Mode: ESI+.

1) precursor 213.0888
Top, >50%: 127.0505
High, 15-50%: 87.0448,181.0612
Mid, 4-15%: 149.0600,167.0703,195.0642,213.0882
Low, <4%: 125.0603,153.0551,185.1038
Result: Best ion formula, uncertain: C12H14NaO2+. This ion alone may not settle the call. It comes off at 1.8 min.

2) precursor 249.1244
Top, >50%: 249.1241 [C13H17N2O3+ (precursor)]
High, 15-50%: 231.1130 [C13H15N2O2+ (H2O lost)]
Mid, 4-15%: 203.1186 [C12H15N2O+ (CH2O2 lost)],231.0777
Low, <4%: 87.0448 [C4H7O2+],127.0393 [C6H7O3+],145.0658 [C10H9O+],147.0443 [C9H7O2+],187.0870 [C11H11N2O+ (C2H6O2 lost)],188.0707 [C11H10NO2+ (C2H7NO lost)],188.0949 [C11H12N2O+•],189.1024 [C11H13N2O+ (C2H4O2 lost)],203.0836,216.0889
Result: Ion C13H17N2O3+, likely [M+H]+ of C13H16N2O3; structure open. It comes off at 2.1 min.

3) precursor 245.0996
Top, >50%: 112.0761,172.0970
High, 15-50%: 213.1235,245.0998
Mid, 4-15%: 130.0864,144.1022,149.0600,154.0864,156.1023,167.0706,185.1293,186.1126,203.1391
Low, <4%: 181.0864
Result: Formula: undetermined. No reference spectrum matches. It comes off at 2.2 min.

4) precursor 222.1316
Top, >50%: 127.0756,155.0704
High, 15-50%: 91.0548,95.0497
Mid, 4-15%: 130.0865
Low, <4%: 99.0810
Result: By mass alone: 91.0548 C7H7+. Often a marker: 91.0548 (benzyl or tropylium); isomers are possible. Formula: undetermined. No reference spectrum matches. It comes off at 2.2 min.

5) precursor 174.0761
Top, >50%: 132.0657 [C5H10NO3+ (C2H2O lost)],142.0501 [C6H8NO3+ (CH4O lost)]
High, 15-50%: 100.0399 [C4H6NO2+ (C3H6O2 lost)],118.0502 [C4H8NO3+ (C3H4O lost)]
Mid, 4-15%: 84.0450 [C4H6NO+ (C3H6O3 lost)],87.0448 [C4H7O2+ (C3H5NO2 lost)],98.0606 [C5H8NO+ (C2H4O3 lost)],114.0555 [C5H8NO2+ (C2H4O2 lost)],156.0656 [C7H10NO3+ (H2O lost)]
Low, <4%: 90.0556,130.9669,148.9769
Result: Ion C7H12NO4+, likely [M+H]+ of C7H11NO4; structure open. It comes off at 2.2 min.

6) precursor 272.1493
Top, >50%: 219.1018 [C13H15O3+ (2 H2O + NH3 lost)],227.1756,237.1123 [C13H17O4+ (H2O + NH3 lost)]
High, 15-50%: 182.1181 [C10H16NO2+ (C3H6O3 lost)],198.1489 [C11H20NO2+ (C2H2O3 lost)],254.1749,272.1518 [C13H22NO5+ (precursor)]
Mid, 4-15%: 113.0601 [C6H9O2+],173.0969 [C12H13O+ (CH9NO4 lost)],177.0907,191.1071 [C12H15O2+ (CH7NO3 lost)],209.1653,237.0767,255.1223
Result: Best ion formula, uncertain: C13H22NO5+. It comes off at 2.3 min.

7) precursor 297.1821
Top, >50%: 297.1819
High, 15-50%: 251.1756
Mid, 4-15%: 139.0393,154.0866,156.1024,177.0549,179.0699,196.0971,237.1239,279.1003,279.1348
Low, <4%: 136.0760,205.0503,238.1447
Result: Ranked ion formulas (unconfirmed): C15H25N2O4+, score 0.76. If right, neutral C15H24N2O4, [M+H]+. Assuming C15H25N2O4+: fragment formulas: 251.1756 C14H23N2O2+, 238.1447 C13H20NO3+, 237.1239 C12H17N2O3+, 196.0971 C10H14NO3+, 156.1024 C8H14NO2+, 154.0866 C8H12NO2+, 139.0393 C7H7O3+, 136.0760 C8H10NO+. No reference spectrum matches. It comes off at 2.4 min.

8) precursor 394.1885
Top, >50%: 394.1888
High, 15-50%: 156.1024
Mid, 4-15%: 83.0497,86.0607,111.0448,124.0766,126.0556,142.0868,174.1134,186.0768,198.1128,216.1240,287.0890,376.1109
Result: By mass alone: 126.0556 C6H8NO2+, 124.0766 C7H10NO+, 111.0448 C6H7O2+, 86.0607 C4H8NO+, 83.0497 C5H7O+. Ranked ion formulas (unconfirmed): C17H32NO7S+, score 0.21. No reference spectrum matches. It comes off at 2.5 min.

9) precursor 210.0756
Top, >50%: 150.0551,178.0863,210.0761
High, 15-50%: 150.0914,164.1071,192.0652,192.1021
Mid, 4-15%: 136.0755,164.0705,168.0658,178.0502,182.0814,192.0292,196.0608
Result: Composition C10H12NO4+; not identified further. It comes off at 2.5 min.

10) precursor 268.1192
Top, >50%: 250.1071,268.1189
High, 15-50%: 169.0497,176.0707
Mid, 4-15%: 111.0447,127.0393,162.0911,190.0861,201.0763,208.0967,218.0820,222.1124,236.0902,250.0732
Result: Best ion formula, uncertain: C13H18NO5+. It comes off at 2.5 min.

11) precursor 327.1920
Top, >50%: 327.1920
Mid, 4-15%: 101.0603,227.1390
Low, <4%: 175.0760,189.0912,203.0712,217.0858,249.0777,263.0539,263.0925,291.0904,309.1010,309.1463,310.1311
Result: By mass alone: 101.0603 C5H9O2+. Ranked ion formulas (unconfirmed): C16H27N2O5+, score 0.17. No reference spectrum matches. It comes off at 2.6 min.

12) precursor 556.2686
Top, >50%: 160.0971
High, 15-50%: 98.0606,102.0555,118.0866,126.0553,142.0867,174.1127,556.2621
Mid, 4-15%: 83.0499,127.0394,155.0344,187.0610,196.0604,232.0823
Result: By mass alone: 118.0866 C5H12NO2+, 102.0555 C4H8NO2+, 98.0606 C5H8NO+, 83.0499 C5H7O+. Ranked ion formulas (unconfirmed): C26H42N3O8S+, score 0.09. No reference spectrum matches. It comes off at 2.6 min.

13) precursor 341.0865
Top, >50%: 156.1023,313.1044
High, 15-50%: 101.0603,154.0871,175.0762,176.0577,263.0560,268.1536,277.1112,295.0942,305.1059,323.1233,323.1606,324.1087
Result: By mass alone: 154.0871 C8H12NO2+, 101.0603 C5H9O2+. Formula: undetermined. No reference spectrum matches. It comes off at 2.8 min.

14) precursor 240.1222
Top, >50%: 88.0399 [C3H6NO2+]
Mid, 4-15%: 208.0604,222.0763,222.1121,240.1216 [C12H18NO4+ (precursor)]
Low, <4%: 121.0651,164.0706,180.0650
Result: Best ion formula, uncertain: C12H18NO4+. A better scan would help confirm this. It comes off at 2.8 min.

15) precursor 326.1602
Top, >50%: 326.1632 [C16H24NO6+ (precursor)]
High, 15-50%: 88.0400 [C3H6NO2+],111.0442 [C6H7O2+],248.0903,266.1408 [C14H20NO4+ (C2H4O2 lost)],308.1154,308.1536,309.1007
Mid, 4-15%: 99.0450 [C5H7O2+],101.0603 [C5H9O2+],252.1614 [C14H22NO3+ (C2H2O3 lost)],262.1093 [C14H16NO4+ (C2H8O2 lost)],273.0415,294.0987
Result: Best ion formula, uncertain: C16H24NO6+. It comes off at 2.8 min.

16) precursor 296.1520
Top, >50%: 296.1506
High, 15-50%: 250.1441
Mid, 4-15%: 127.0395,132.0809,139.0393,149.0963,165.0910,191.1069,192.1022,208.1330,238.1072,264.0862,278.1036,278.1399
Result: By mass alone: 132.0809 C9H10N+. Formula: undetermined. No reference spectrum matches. It comes off at 2.8 min.

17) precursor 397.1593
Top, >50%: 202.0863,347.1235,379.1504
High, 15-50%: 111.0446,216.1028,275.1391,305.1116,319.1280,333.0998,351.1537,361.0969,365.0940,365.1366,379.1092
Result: Mass differences fit H2O to 379.1504. Ranked ion formulas (unconfirmed): C18H25N2O8+, score 0.57. If right, neutral C18H24N2O8, [M+H]+. Assuming C18H25N2O8+: peaks explained: 379.1504 C18H23N2O7+, 365.1366 C17H21N2O7+, 347.1235 C17H19N2O6+, 333.0998 C17H17O7+, 275.1391 C15H19N2O3+, 216.1028 C13H14NO2+, 202.0863 C12H12NO2+, 111.0446 C6H7O2+. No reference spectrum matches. It comes off at 2.8 min.

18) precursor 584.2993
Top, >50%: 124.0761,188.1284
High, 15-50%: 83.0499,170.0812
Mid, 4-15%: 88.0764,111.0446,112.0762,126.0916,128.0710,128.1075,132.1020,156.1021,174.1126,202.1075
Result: By mass alone: 111.0446 C6H7O2+, 88.0764 C4H10NO+, 83.0499 C5H7O+. Ranked ion formulas (unconfirmed): C29H47NO9P+, score 0.39. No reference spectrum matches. It comes off at 2.9 min.

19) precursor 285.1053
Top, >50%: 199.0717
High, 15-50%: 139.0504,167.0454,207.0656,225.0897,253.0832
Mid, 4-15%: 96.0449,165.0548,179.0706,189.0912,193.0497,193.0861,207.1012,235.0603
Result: By mass alone: 96.0449 C5H6NO+. Formula: undetermined. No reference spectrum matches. It comes off at 3.3 min.

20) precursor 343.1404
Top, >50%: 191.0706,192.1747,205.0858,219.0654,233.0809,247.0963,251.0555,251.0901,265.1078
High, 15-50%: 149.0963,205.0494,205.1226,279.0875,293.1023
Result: Reads as metal adduct ion. It comes off at 3.7 min.

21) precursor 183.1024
Top, >50%: 100.0762,123.0807 [C8H11O+ (C2H4O2 lost)],151.0755 [C9H11O2+ (CH4O lost)],156.1384
High, 15-50%: 95.0861 [C7H11+ (C3H4O3 lost)],99.0446 [C5H7O2+ (C5H8O lost)],183.1032 [C10H15O3+ (precursor)]
Mid, 4-15%: 81.0705 [C6H9+],85.0654 [C5H9O+ (C5H6O2 lost)],105.0704 [C8H9+ (C2H6O3 lost)],109.0652 [C7H9O+ (C3H6O2 lost)],123.0444 [C7H7O2+ (C3H8O lost)],165.0912 [C10H13O2+ (H2O lost)],169.0862 [C9H13O3+ (CH2 lost)]
Result: Composition C10H15O3+; not identified further. It comes off at 4.0 min.

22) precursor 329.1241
Top, >50%: 177.0549 [C10H9O3+],205.0499,209.0811 [C11H13O4+],219.0658 [C12H11O4+],223.0603 [C11H11O5+],237.0759 [C12H13O5+ (C3H8O3 lost)],265.0708 [C13H13O6+ (C2H8O2 lost)],297.0973 [C14H17O7+ (CH4O lost)]
High, 15-50%: 149.0600 [C9H9O2+],161.0599 [C10H9O2+],191.0706 [C11H11O3+],219.1010,233.0446 [C12H9O5+ (C3H12O3 lost)],255.0854
Result: Ion C15H21O8+, likely [M+H]+ of C15H20O8; structure open. It comes off at 4.0 min.

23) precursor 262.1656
Top, >50%: 155.0704
High, 15-50%: 109.0653 [C7H9O+],112.0762,163.0756 [C10H11O2+ (C2H13NO3 lost)],213.1123 [C11H17O4+ (CH7NO lost)]
Mid, 4-15%: 93.0705 [C7H9+],111.0810 [C7H11O+],127.0757 [C7H11O2+],135.0807 [C9H11O+],153.0912 [C9H13O2+],171.1019 [C9H15O3+ (C3H9NO2 lost)],181.0862 [C10H13O3+ (C2H11NO2 lost)],195.1021 [C11H15O3+ (CH9NO2 lost)],202.0854
Result: Ion C12H24NO5+, likely [M+NH4]+ of C12H20O5; structure open. It comes off at 4.2 min.

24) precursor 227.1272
Top, >50%: 195.1018 [C11H15O3+ (CH4O lost)],209.1538
High, 15-50%: 107.0860 [C8H11+],121.1015 [C9H13+],149.0963 [C10H13O+ (C2H6O3 lost)],167.1069 [C10H15O2+ (C2H4O2 lost)],177.0912 [C11H13O2+ (CH6O2 lost)]
Mid, 4-15%: 79.0549 [C6H7+],93.0705 [C7H9+],135.0807 [C9H11O+ (C3H8O3 lost)],139.0392 [C7H7O3+ (C5H12O lost)],139.0755 [C8H11O2+ (C4H8O2 lost)],153.0912 [C9H13O2+ (C3H6O2 lost)],167.0706 [C9H11O3+ (C3H8O lost)]
Result: Ion C12H19O4+, likely [M+H]+ of C12H18O4; structure open. It comes off at 4.4 min.

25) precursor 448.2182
Top, >50%: 229.0868 [C14H13O3+],247.0962,275.0923,289.1078,307.1186,317.1024 [C17H17O6+],321.1342 [C17H21O6+],335.1138 [C17H19O7+],349.1297 [C18H21O7+ (C2H13NO3 lost)],367.1401 [C18H23O8+ (C2H11NO2 lost)],381.1569 [C19H25O8+ (CH9NO2 lost)],399.1703
High, 15-50%: 257.0811,261.1116
Result: Best ion formula, uncertain: C20H34NO10+. It comes off at 4.6 min.

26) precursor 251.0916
Top, >50%: 219.0656 [C12H11O4+ (CH4O lost)]
High, 15-50%: 145.1014 [C11H13+],149.0963 [C10H13O+],163.0756 [C10H11O2+ (C3H4O3 lost)],163.1119 [C11H15O+ (C2O4 lost)],173.0963 [C12H13O+ (CH2O4 lost)],177.0912 [C11H13O2+ (C2H2O3 lost)],187.0391 [C11H7O3+ (C2H8O2 lost)],191.0707 [C11H11O3+ (C2H4O2 lost)],191.1069,205.0499 [C11H9O4+ (C2H6O lost)],205.1589,219.0997,233.1538
Result: Best ion formula, uncertain: C13H15O5+. It comes off at 4.6 min.

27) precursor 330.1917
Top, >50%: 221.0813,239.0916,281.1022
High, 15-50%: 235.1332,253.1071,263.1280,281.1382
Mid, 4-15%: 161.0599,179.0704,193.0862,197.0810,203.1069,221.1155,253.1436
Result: Ion C16H28NO6+, likely [M+NH4]+ of C16H24O6; structure open. Some main peaks are unassigned, so the spectrum may be mixed. It comes off at 4.8 min.

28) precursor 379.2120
Top, >50%: 107.0859 [C8H11+],119.0860 [C9H11+],157.1011 [C12H13+],187.1121 [C13H15O+],199.1118 [C14H15O+],227.1075,227.1426,241.1229,241.1590 [C17H21O+],269.1537 [C18H21O2+],287.1284,301.1806 [C19H25O3+ (C2H6O3 lost)],329.1752 [C20H25O4+ (CH6O2 lost)],379.2138 [C21H31O6+ (precursor)]
Result: Ion C21H31O6+, likely [M+H]+ of C21H30O6; structure open. It comes off at 4.9 min.

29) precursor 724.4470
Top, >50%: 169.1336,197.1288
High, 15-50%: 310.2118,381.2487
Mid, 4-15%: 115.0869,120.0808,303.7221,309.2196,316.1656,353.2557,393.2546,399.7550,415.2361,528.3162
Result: By mass alone: 120.0808 C8H10N+, 115.0869 C5H11N2O+. Formula: undetermined. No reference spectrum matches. It comes off at 5.1 min.

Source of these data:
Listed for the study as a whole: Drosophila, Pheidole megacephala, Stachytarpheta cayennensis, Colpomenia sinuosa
Acquired on: Q Exactive
Preparation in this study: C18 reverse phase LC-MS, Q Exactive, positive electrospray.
Extract: methanol (100%)
Latitude and longitude as deposited: 21.64 N, 158.06 W
Method: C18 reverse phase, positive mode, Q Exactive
Material: seawater dissolved organic matter
Title: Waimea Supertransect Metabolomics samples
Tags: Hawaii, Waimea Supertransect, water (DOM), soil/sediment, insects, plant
